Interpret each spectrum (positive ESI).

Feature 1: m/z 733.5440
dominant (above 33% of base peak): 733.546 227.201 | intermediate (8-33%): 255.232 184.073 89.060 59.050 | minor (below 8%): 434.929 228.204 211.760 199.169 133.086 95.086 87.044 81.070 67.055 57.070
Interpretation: Fragments with one fitting formula: 95.086 C7H11+, 89.060 C4H9O2+, 87.044 C4H7O2+, 81.070 C6H9+, 67.055 C5H7+, 59.050 C3H7O+, 57.070 C4H9+. Often a marker: 89.060 (polyethylene glycol unit); isomers are possible. No confident formula. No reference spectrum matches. Retention time: 535 s.

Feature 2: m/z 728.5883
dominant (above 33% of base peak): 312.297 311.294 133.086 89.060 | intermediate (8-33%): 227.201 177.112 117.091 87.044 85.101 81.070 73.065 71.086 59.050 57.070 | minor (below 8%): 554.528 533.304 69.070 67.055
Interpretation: [M+NH4]+ of C38H78O11; a weak lead is CCCCCCCCCCCCCCCCCCOCCOCCOCCOCCOCCOCCOCCOCCOCCOCCO or something close to it. Likely class: Organooxygen compounds. Estimated probability 0.52. Retention time: 536 s.
Fragment ions: 311.294 = C20H39O2+ | 227.201 = C14H27O2+ | 117.091 = C6H13O2+ | 87.044 = C4H7O2+ | 85.101 = C6H13+ | 81.070 = C6H9+ | 73.065 = C4H9O+ | 71.086 = C5H11+ | 69.070 = C5H9+ | 67.055 = C5H7+ | 59.050 = C3H7O+ | 57.070 = C4H9+
Possible structures for C38H78O11 [M+NH4]+ (probability): CCCCCCCCCCCCCCCCCCOCCOCCOCCOCCOCCOCCOCCOCCOCCOCCO: 0.41 | CCCCCCCCCCCCCCCCCCOCCOCCOCCOCCOCCOCCOCCOCC(O)COC(C)CO: 0.05 | none of these: 0.54

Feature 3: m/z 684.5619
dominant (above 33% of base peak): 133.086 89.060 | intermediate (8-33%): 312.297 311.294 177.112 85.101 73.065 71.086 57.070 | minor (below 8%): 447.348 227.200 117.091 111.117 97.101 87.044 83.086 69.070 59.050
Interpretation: [M+NH4]+ of C36H74O10; a weak lead is CCCCCCCCCCCCCCCCCCOCCOCCOCCOCCOCCOCCOCCOCCOCCO or something close to it. Likely class: Organooxygen compounds. Estimated probability 0.54. Retention time: 536 s.
Fragment ions: 311.294 = C20H39O2+ | 227.200 = C14H27O2+ | 117.091 = C6H13O2+ | 111.117 = C8H15+ | 97.101 = C7H13+ | 87.044 = C4H7O2+ | 85.101 = C6H13+ | 83.086 = C6H11+ | 73.065 = C4H9O+ | 71.086 = C5H11+ | 69.070 = C5H9+ | 59.050 = C3H7O+ | 57.070 = C4H9+
Possible structures for C36H74O10 [M+NH4]+ (probability): CCCCCCCCCCCCCCCCCCOCCOCCOCCOCCOCCOCCOCCOCCOCCO: 0.54 | none of these: 0.46

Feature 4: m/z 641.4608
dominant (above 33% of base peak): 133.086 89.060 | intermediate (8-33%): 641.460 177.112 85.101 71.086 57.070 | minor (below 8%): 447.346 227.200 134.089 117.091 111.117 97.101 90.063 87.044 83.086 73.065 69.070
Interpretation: Ion C34H66NaO9+, likely [M+Na]+ of C34H66O9; structure open. Another ion of the same compound would help confirm this. Estimated probability 0.80. Retention time: 536 s.
Fragment ions: 641.460 = precursor | 117.091 = C6H13O2+ | 97.101 = C7H13+ | 87.044 = C4H7O2+ | 85.101 = C6H13+ | 83.086 = C6H11+ | 73.065 = C4H9O+ | 71.086 = C5H11+ | 69.070 = C5H9+ | 57.070 = C4H9+

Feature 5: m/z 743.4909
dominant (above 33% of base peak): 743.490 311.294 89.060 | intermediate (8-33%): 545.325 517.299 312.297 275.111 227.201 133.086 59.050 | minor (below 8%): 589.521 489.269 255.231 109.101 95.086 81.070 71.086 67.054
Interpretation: Fragments with one fitting formula: 109.101 C8H13+, 95.086 C7H11+, 89.060 C4H9O2+, 81.070 C6H9+, 71.086 C5H11+, 67.054 C5H7+, 59.050 C3H7O+. Often a marker: 89.060 (polyethylene glycol unit); isomers are possible. Ranked ion formulas (unconfirmed): C40H71O12+, score 0.19. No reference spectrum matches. Retention time: 537 s.

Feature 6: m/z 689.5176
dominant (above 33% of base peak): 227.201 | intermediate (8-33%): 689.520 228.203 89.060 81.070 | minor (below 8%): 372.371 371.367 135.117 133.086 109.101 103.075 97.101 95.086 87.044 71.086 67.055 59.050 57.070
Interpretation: [M+Na]+ of C36H74O10; a weak lead is CCCCCCCCCCCCOCC(C)OCC(C)OCC(C)OCC(C)OCC(C)OCC(C)OCCOCCOCCO or something close to it. Likely class: Organooxygen compounds. Another ion of the same compound would help confirm this. Estimated probability 0.52. Retention time: 537 s.
Fragment ions: 689.520 = precursor | 227.201 = C14H27O2+ | 135.117 = C10H15+ | 95.086 = C7H11+ | 87.044 = C4H7O2+ | 81.070 = C6H9+ | 67.055 = C5H7+ | 59.050 = C3H7O+ | 57.070 = C4H9+

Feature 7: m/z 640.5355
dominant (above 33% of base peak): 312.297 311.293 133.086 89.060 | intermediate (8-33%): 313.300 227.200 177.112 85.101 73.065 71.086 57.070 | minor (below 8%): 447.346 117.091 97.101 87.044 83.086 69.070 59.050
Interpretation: [M+NH4]+ of C34H70O9; a weak lead is CCCCCCCCCCCCCCCCCCOCCOCCOCCOCCOCCOCCOCCOCCO or something close to it. Likely class: Organooxygen compounds. Estimated probability 0.53. Retention time: 538 s.
Fragment ions: 311.293 = C20H39O2+ | 227.200 = C14H27O2+ | 117.091 = C6H13O2+ | 97.101 = C7H13+ | 87.044 = C4H7O2+ | 85.101 = C6H13+ | 73.065 = C4H9O+ | 71.086 = C5H11+ | 59.050 = C3H7O+ | 57.070 = C4H9+
Possible structures for C34H70O9 [M+NH4]+ (probability): CCCCCCCCCCCCCCCCCCOCCOCCOCCOCCOCCOCCOCCOCCO: 0.53 | none of these: 0.47

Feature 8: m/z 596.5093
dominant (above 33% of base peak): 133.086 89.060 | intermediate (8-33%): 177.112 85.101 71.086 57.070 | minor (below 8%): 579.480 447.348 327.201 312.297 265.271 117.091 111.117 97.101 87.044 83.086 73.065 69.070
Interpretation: [M+NH4]+ of C32H66O8; a weak lead is CCCCCCCCCCCCCCCCCCOCCOCCOCCOCCOCCOCCOCCO or something close to it. Likely class: Organooxygen compounds. Estimated probability 0.51. Retention time: 539 s.
Fragment ions: 327.201 = C14H31O8+ | 117.091 = C6H13O2+ | 97.101 = C7H13+ | 85.101 = C6H13+ | 83.086 = C6H11+ | 73.065 = C4H9O+ | 71.086 = C5H11+ | 57.070 = C4H9+
Possible structures for C32H66O8 [M+NH4]+ (probability): CCCCCCCCCCCCCCCCCCOCCOCCOCCOCCOCCOCCOCCO: 0.51 | none of these: 0.49

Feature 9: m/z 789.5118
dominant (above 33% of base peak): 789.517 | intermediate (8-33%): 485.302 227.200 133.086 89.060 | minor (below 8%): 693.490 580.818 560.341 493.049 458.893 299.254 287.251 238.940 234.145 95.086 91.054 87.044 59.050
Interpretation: [M+K]+ of C40H78O12; a weak lead is CCCCCCCCCCCC(=O)OCCOCCOCCOCCOCCOCCOCCOCCOCCOC(=O)CCCCCCCCC or something close to it. Another ion of the same compound would help confirm this. Estimated probability 0.51. Retention time: 539 s.
Fragment ions: 789.517 = precursor | 227.200 = C14H27O2+ | 95.086 = C7H11+ | 91.054 = C7H7+ | 89.060 = C4H9O2+ | 87.044 = C4H7O2+ | 59.050 = C3H7O+

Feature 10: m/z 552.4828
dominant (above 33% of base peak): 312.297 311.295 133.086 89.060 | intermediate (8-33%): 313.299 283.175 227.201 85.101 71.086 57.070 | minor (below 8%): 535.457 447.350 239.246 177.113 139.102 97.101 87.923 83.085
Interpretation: [M+NH4]+ of C30H62O7; a weak lead is CCCCCCCCCCCCCCCCCCOCCOCCOCCOCCOCCOCCO or something close to it. Likely class: Organooxygen compounds. Estimated probability 0.61. Retention time: 541 s.
Fragment ions: 535.457 = C30H63O7+ (NH3 lost) | 283.175 = C12H27O7+ | 227.201 = C14H27O2+ | 97.101 = C7H13+ | 85.101 = C6H13+ | 83.085 = C6H11+ | 71.086 = C5H11+ | 57.070 = C4H9+
Possible structures for C30H62O7 [M+NH4]+ (probability): CCCCCCCCCCCCCCCCCCOCCOCCOCCOCCOCCOCCO: 0.61 | none of these: 0.39

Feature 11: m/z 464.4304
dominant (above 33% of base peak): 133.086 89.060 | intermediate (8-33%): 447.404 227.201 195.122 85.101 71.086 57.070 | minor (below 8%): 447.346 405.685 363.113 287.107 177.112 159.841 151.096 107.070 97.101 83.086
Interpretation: [M+NH4]+ of C26H54O5; a weak lead is 2-[2-[2-(2-octadecoxyethoxy)ethoxy]ethoxy]ethanol, CCCCCCCCCCCCCCCCCCOCCOCCOCCOCCO or something close to it. Likely class: Organooxygen compounds. Estimated probability 0.67. Retention time: 543 s.
Fragment ions: 447.404 = C26H55O5+ (NH3 lost) | 227.201 = C14H27O2+ | 195.122 = C8H19O5+ | 151.096 = C6H15O4+ | 107.070 = C4H11O3+ | 97.101 = C7H13+ | 85.101 = C6H13+ | 71.086 = C5H11+ | 57.070 = C4H9+
Possible structures for C26H54O5 [M+NH4]+ (probability): 2-[2-[2-(2-octadecoxyethoxy)ethoxy]ethoxy]ethanol, CCCCCCCCCCCCCCCCCCOCCOCCOCCOCCO: 0.67 | none of these: 0.33

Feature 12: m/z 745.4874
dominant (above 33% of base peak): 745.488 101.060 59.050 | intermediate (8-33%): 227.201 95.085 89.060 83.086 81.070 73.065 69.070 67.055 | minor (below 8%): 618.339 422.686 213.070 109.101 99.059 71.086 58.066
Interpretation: Best ion formula, uncertain: C38H74KO11+. Another ion of the same compound would help confirm this. Estimated probability 0.64. Retention time: 544 s.
Fragment ions: 745.488 = precursor | 227.201 = C14H27O2+ | 213.070 = C17H9+ | 109.101 = C8H13+ | 101.060 = C5H9O2+ | 95.085 = C7H11+ | 83.086 = C6H11+ | 81.070 = C6H9+ | 73.065 = C4H9O+ | 71.086 = C5H11+ | 69.070 = C5H9+ | 67.055 = C5H7+ | 59.050 = C3H7O+

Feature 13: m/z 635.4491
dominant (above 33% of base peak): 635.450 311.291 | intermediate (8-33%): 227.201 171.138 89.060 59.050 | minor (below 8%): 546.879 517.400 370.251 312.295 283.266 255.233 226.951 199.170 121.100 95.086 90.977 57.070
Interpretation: Fragments with one fitting formula: 121.100 C9H13+, 95.086 C7H11+, 89.060 C4H9O2+, 59.050 C3H7O+, 57.070 C4H9+. Often a marker: 89.060 (polyethylene glycol unit); isomers are possible. No confident formula. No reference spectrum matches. Retention time: 544 s.

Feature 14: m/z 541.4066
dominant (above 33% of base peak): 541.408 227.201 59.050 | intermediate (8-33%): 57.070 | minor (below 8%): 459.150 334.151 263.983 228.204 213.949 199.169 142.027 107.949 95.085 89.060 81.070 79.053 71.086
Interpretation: Fragments with one fitting formula: 95.085 C7H11+, 89.060 C4H9O2+, 81.070 C6H9+, 79.053 C6H7+, 71.086 C5H11+, 59.050 C3H7O+, 57.070 C4H9+. Ranked ion formulas (unconfirmed): C29H58NaO7+, score 0.18; C31H57O7+, score 0.12. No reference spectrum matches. Retention time: 546 s.

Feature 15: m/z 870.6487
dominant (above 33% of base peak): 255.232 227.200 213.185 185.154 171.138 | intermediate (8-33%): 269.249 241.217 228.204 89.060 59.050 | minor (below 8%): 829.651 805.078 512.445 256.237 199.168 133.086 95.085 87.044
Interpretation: Fragments with one fitting formula: 171.138 C10H19O2+, 95.085 C7H11+, 89.060 C4H9O2+, 87.044 C4H7O2+, 59.050 C3H7O+. Often a marker: 89.060 (polyethylene glycol unit); isomers are possible. No confident formula. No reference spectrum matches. Retention time: 547 s.

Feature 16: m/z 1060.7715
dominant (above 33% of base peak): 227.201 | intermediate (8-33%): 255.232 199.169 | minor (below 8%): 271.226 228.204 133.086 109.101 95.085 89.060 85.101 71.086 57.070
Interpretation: Ion C54H110NO18+, likely [M+NH4]+ of C54H106O18; structure open. Estimated probability 0.75. Retention time: 549 s.
Fragment ions: 255.232 = C16H31O2+ | 227.201 = C14H27O2+ | 199.169 = C12H23O2+
Possible structures for C54H106O18 [M+NH4]+ (probability): CCCCCCCCCCCC(=O)OCCOCCOCCOCCOCCOCCOCCOCCOCCOCCOCCOCCOCCOCCOCCOC(=O)CCCCCCCCCCC (in silico): 0.12 | CCCCCCCCCCCCCC(=O)OCCOCCOCCOCCOCCOCCOCCOCCOCCOCCOCCOCCOCCOCCOCCOC(=O)CCCCCCCCC (in silico): 0.05 | none of these: 0.83

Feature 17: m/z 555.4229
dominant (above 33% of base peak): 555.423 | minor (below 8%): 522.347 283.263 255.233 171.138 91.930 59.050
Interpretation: Ion C30H60NaO7+, likely [M+Na]+ of C30H60O7; structure open. Another ion of the same compound would help confirm this. Estimated probability 0.75. Retention time: 551 s.
Fragment ions: 555.423 = precursor | 283.263 = C18H35O2+ | 255.233 = C16H31O2+ | 171.138 = C10H19O2+ | 59.050 = C3H7O+

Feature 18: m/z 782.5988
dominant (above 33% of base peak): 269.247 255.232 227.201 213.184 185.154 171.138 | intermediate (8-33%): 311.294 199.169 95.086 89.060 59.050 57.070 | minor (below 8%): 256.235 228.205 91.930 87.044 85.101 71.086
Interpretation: Fragments with one fitting formula: 95.086 C7H11+, 89.060 C4H9O2+, 87.044 C4H7O2+, 85.101 C6H13+, 71.086 C5H11+, 59.050 C3H7O+, 57.070 C4H9+. Often a marker: 89.060 (polyethylene glycol unit); isomers are possible. No confident formula. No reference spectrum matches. Retention time: 552 s.

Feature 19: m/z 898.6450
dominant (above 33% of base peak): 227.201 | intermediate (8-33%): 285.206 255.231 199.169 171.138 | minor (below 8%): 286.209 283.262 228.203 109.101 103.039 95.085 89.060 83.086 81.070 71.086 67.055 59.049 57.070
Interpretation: Best ion formula, uncertain: C46H92NO15+. Estimated probability 0.68. Retention time: 553 s.
Fragment ions: 285.206 = C16H29O4+ | 283.262 = C18H35O2+ | 255.231 = C16H31O2+ | 227.201 = C14H27O2+ | 199.169 = C12H23O2+ | 171.138 = C10H19O2+ | 57.070 = C4H9+

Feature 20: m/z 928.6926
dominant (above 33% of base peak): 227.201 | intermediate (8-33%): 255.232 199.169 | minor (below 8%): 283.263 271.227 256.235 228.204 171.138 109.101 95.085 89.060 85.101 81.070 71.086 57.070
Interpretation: [M+NH4]+ of C48H94O15; a weak lead is CCCCCCCCCCCC(=O)OCCOCCOCCOCCOCCOCCOCCOCCOCCOCCOCCOCCOC(=O)CCCCCCCCCCC or something close to it. Likely class: Glycerolipids. Estimated probability 0.54. Retention time: 556 s.
Fragment ions: 255.232 = C16H31O2+ | 227.201 = C14H27O2+ | 199.169 = C12H23O2+
Possible structures for C48H94O15 [M+NH4]+ (probability): CCCCCCCCCCCC(=O)OCCOCCOCCOCCOCCOCCOCCOCCOCCOCCOCCOCCOC(=O)CCCCCCCCCCC: 0.54 | CCCCCCCCCCCCCC(=O)OCCOCCOCCOCCOCCOCCOCCOCCOCCOCCOCCOCCOC(=O)CCCCCCCCC (in silico): 0.05 | none of these: 0.41

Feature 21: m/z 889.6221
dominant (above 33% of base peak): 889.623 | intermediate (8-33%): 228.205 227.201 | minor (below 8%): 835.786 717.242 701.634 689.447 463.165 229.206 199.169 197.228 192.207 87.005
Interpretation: [M+Na]+ of C46H90O14; a weak lead is CCCCCCCCCCCC(=O)OCCOCCOCCOCCOCCOCCOCCOCCOCCOCCOCCOC(=O)CCCCCCCCCCC or something close to it. Retention time: 557 s.

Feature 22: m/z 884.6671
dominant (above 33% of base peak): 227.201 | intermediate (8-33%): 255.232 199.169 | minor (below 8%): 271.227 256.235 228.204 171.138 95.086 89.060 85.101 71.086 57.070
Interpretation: Ion C46H94NO14+, likely [M+NH4]+ of C46H90O14; structure open. Estimated probability 0.95. Retention time: 557 s.
Fragment ions: 255.232 = C16H31O2+ | 227.201 = C14H27O2+ | 199.169 = C12H23O2+
Possible structures for C46H90O14 [M+NH4]+ (probability): CCCCCCCCCCCC(=O)OCCOCCOCCOCCOCCOCCOCCOCCOCCOCCOCCOC(=O)CCCCCCCCCCC: 0.30 | CCCCCCCCCCCCCC(=O)OCCOCCOCCOCCOCCOCCOCCOCCOCCOCCOCCOC(=O)CCCCCCCCC (in silico): 0.08 | none of these: 0.62

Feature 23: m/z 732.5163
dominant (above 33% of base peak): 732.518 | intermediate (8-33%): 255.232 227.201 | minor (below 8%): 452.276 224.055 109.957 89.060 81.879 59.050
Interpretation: Ion C44H71NNaO6+, likely [M+Na]+ of C44H71NO6; structure open. Likely class: Steroids and steroid derivatives. Another ion of the same compound would help confirm this. Estimated probability 0.87. Retention time: 558 s.
Fragment ions: 732.518 = precursor | 452.276 = C26H39NNaO4+ | 255.232 = C16H31O2+ | 227.201 = C14H27O2+ | 224.055 = C10H10NO5+ | 59.050 = C3H7O+

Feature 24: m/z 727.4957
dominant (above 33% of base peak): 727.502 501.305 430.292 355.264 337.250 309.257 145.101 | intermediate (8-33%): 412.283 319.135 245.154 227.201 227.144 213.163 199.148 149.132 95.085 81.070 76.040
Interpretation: Fragments with one fitting formula: 149.132 C11H17+, 145.101 C11H13+, 95.085 C7H11+, 81.070 C6H9+, 76.040 C2H6NO2+. No confident formula. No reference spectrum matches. Retention time: 559 s.

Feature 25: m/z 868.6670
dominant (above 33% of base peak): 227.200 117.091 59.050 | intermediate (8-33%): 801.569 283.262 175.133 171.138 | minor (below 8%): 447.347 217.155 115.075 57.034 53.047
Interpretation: [M+NH4]+ of C46H90O13; a weak lead is CCCCCCCCCCCCCCCC(=O)OCCOCCOCCOCCOCCOCCOCCOCCOCCOCCOC(=O)CCCCCCCCC or something close to it. This scan alone may not settle the call. Estimated probability 0.52. Retention time: 560 s.
Fragment ions: 447.347 = C28H47O4+ | 283.262 = C18H35O2+ | 227.200 = C14H27O2+ | 175.133 = C9H19O3+ | 171.138 = C10H19O2+ | 117.091 = C6H13O2+ | 115.075 = C6H11O2+ | 59.050 = C3H7O+ | 57.034 = C3H5O+
Possible structures for C46H90O13 [M+NH4]+ (probability): CCCCCCCCCCCCCCCC(=O)OCCOCCOCCOCCOCCOCCOCCOCCOCCOCCOC(=O)CCCCCCCCC: 0.35 | CCCCCCCCCCCCCCCCCC(=O)OCCOCCOCCOCCOCCOCCOCCOCCOCCOCCOC(=O)CCCCCCC: 0.11 | CCCCCCCCCCCCCC(=O)OCCOCCOCCOCCOCCOCCOCCOCCOCCOCCOC(=O)CCCCCCCCCCC (in silico): 0.06 | none of these: 0.48

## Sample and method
Organism or sample type: Homo sapiens
Instrument: Q Exactive
Study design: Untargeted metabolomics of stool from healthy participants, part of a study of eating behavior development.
Clinical group: healthy
Method: C18 RP-UHPLC, Q Exactive, positive mode
Extract: ethanol-water (9:1)
Material: stool
Title: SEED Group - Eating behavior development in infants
